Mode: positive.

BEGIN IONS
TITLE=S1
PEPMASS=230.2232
70.0647 6 C4H8N+ (C8H20N2O lost)
72.0808 41 C4H10N+ (C8H18N2O lost)
84.0808 61 C5H10N+ (C7H18N2O lost)
96.9219 9
98.0967 100 C6H12N+ (C6H16N2O lost)
101.1079 9 C5H13N2+ (C7H15NO lost)
103.1234 39 C5H15N2+ (C7H13NO lost)
112.1123 65 C7H14N+ (C5H14N2O lost)
115.1233 9 C6H15N2+ (C6H13NO lost)
129.1391 64 C7H17N2+ (C5H11NO lost)
146.1656 14 C7H20N3+ (C5H8O lost)
156.1390 12 C9H18NO+ (C3H10N2 lost)
172.1814 31 C9H22N3+ (C3H6O lost)
230.2240 13 C12H28N3O+ precursor
END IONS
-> Best ion formula, uncertain: C12H28N3O+. tR 1.1 min.

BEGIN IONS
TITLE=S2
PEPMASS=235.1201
70.0654 8 C4H8N+ (C7H7N3O2 lost)
81.0443 8 C4H5N2+ (C7H10N2O2 lost)
82.0517 7
83.0602 14 C4H7N2+ (C7H8N2O2 lost)
93.0450 8 C5H5N2+ (C6H10N2O2 lost)
110.0712 37 C5H8N3+ (C6H7NO2 lost)
128.0497 8 C9H6N+ (C2H9N3O2 lost)
146.0601 40 C9H8NO+ (C2H7N3O lost)
162.1028 11 C9H12N3+ (C2H3NO2 lost)
166.0617 5 C7H8N3O2+ (C4H7N lost)
207.1244 8 C10H15N4O+ (CO lost)
217.1074 6 C11H13N4O+ (H2O lost)
235.1187 100 C11H15N4O2+ precursor
END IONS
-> Tentatively Cyclo(his-pro), O=C1C(Cc2cnc[nH]2)N=C(O)C2CCCN12 (C11H14N4O2, [M+H]+). tR 2.0 min.
Ranked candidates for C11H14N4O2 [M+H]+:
Cyclo(his-pro), O=C1C(Cc2cnc[nH]2)N=C(O)C2CCCN12 0.68
other 0.32

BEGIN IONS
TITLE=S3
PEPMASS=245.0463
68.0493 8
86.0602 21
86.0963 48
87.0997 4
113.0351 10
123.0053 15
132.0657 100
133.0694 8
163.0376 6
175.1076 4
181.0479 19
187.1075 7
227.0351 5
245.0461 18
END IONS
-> Formula: undetermined. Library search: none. tR 2.3 min.

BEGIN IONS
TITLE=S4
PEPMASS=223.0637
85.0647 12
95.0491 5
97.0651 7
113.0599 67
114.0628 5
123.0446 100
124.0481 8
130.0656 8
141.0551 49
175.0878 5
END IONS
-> By mass alone: 130.0656 C9H8N+, 113.0599 C6H9O2+, 97.0651 C6H9O+. Formula: undetermined. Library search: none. tR 2.3 min.

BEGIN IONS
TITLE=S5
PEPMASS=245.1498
68.0493 8 C4H6N+ (C7H15NO4 lost)
72.0803 7 C4H10N+ (C7H11NO4 lost)
86.0602 23 C4H8NO+ (C7H13NO3 lost)
86.0965 56 C5H12N+ (C6H9NO4 lost)
101.0714 4
118.0856 6 C5H12NO2+ (C6H9NO2 lost)
129.1023 6 C6H13N2O+ (C5H8O3 lost)
132.0658 100 C5H10NO3+ (C6H11NO lost)
133.0692 6
175.1086 8 C7H15N2O3+ (C4H6O lost)
187.1077 4
END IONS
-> [M+H]+ of C11H20N2O4; a weak lead is CC(C)CC(N)C(=O)N1CC(O)CC1C(=O)O or something close to it. Likely class: Carboxylic acids and derivatives. tR 2.4 min.
Ranked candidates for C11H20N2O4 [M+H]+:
CC(C)CC(N)C(=O)N1CC(O)CC1C(=O)O 0.69
isoleucyl-hydroxyproline, CCC(C)C(N)C(=O)N1CC(O)CC1C(=O)O 0.13
other 0.18

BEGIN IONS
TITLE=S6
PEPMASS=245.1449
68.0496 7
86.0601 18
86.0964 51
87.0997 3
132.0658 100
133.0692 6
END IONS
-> By mass alone: 86.0964 C5H12N+, 86.0601 C4H8NO+, 68.0496 C4H6N+. Commonly read as 86.0964 (leucine or isoleucine immonium), though other structures fit. Formula: undetermined. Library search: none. tR 3.4 min.

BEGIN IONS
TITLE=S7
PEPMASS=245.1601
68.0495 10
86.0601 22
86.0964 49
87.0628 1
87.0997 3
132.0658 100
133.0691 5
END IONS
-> Formula candidates: C10H21N4O3+ (score 0.62, explains 83%). If right, neutral C10H20N4O3, [M+H]+. Assuming C10H21N4O3+: fragments: 132.0658 C5H10NO3+, 86.0964 C5H12N+, 86.0601 C4H8NO+, 68.0495 C4H6N+. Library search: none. tR 3.6 min.

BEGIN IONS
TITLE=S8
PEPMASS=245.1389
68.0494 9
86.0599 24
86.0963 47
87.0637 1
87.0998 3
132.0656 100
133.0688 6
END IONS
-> By mass alone: 86.0963 C5H12N+, 86.0599 C4H8NO+, 68.0494 C4H6N+. Commonly read as 86.0963 (leucine or isoleucine immonium), though other structures fit. Formula: undetermined. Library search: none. tR 3.7 min.

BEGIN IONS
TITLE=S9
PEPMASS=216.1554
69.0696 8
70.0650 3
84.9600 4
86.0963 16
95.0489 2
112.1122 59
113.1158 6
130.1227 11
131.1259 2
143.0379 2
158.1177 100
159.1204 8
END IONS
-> Formula: undetermined. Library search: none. tR 5.1 min.

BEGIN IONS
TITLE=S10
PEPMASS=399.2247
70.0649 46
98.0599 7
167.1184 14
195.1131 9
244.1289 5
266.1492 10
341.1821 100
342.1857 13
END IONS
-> By mass alone: 167.1184 C9H15N2O+, 70.0649 C4H8N+. Commonly read as 70.0649 (proline immonium), though other structures fit. Formula candidates: C18H31N4O6+ (score 0.11, explains 90%). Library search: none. tR 5.3 min.

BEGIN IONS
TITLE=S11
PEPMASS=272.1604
70.0650 100 C4H8N+
71.0686 4
72.0805 6 C4H10N+
159.0288 3
169.1337 64 C9H17N2O+ (C3H5NO3 lost)
170.1374 8
173.0919 3
175.1079 11 C7H15N2O3+ (C5H7NO lost)
197.1286 13 C10H17N2O2+ (C2H5NO2 lost)
272.1623 3 C12H22N3O4+ precursor
END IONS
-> [M+H]+ of C12H21N3O4; probably Pro-Val-Gly, CC(C)C(NC(=O)C1CCCN1)C(=O)NCC(=O)O or a near isomer. Likely class: Carboxylic acids and derivatives. tR 5.3 min.
Ranked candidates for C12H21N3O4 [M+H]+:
Pro-Val-Gly, CC(C)C(NC(=O)C1CCCN1)C(=O)NCC(=O)O 0.80
other 0.20

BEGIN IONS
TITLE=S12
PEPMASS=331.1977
72.0804 100 C4H10N+
73.0835 3
112.1120 16 C7H14N+
129.1022 37 C6H13N2O+
132.0646 3
157.0969 18 C7H13N2O2+ (C7H14N2O3 lost)
158.0807 13 C7H12NO3+ (C7H15N3O2 lost)
170.1526 6
175.1076 51 C7H15N2O3+ (C7H12N2O2 lost)
176.1104 3
215.1012 4
256.1663 4 C12H22N3O3+ (C2H5NO2 lost)
271.1653 85 C13H23N2O4+ (CH4N2O lost)
272.1683 18
END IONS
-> Ion C14H27N4O5+, likely [M+H]+ of C14H26N4O5; structure open. This scan alone may not settle the call. tR 5.6 min.

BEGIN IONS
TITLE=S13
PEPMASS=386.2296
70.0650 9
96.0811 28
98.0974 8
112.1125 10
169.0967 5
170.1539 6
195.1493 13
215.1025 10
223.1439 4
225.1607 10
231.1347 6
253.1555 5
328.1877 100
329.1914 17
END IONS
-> By mass alone: 112.1125 C7H14N+, 96.0811 C6H10N+, 70.0650 C4H8N+. Formula candidates: C18H32N3O6+ (score 0.09, explains 86%). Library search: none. tR 5.8 min.

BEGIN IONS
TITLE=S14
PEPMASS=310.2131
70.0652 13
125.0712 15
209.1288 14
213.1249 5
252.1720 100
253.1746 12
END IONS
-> Formula candidates: C16H28N3O3+ (score 0.76, explains 87%). If right, neutral C16H27N3O3, [M+H]+. Assuming C16H28N3O3+: main product ions: 209.1288 C11H17N2O2+, 125.0712 C6H9N2O+, 70.0652 C4H8N+. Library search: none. tR 5.8 min.

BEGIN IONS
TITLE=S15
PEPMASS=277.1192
68.0495 6 C4H6N+
77.0386 5 C6H5+
86.0601 18 C4H8NO+ (C10H9NO3 lost)
91.0546 4 C7H7+ (C7H10N2O4 lost)
93.0703 4 C7H9+ (C7H8N2O4 lost)
103.0546 26 C8H7+ (C6H10N2O4 lost)
105.0451 2
107.0493 1
120.0812 100 C8H10N+ (C6H7NO4 lost)
121.0845 2
132.0661 81 C5H10NO3+ (C9H7NO lost)
136.0763 3
END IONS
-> Best ion formula, uncertain: C14H17N2O4+. tR 5.9 min.

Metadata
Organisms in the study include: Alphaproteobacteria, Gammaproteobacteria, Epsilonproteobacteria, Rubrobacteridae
Mass spectrometer: maXis
Method: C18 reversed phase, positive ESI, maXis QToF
Material: bacterial cells
Extract: acetone extract of biomass
Data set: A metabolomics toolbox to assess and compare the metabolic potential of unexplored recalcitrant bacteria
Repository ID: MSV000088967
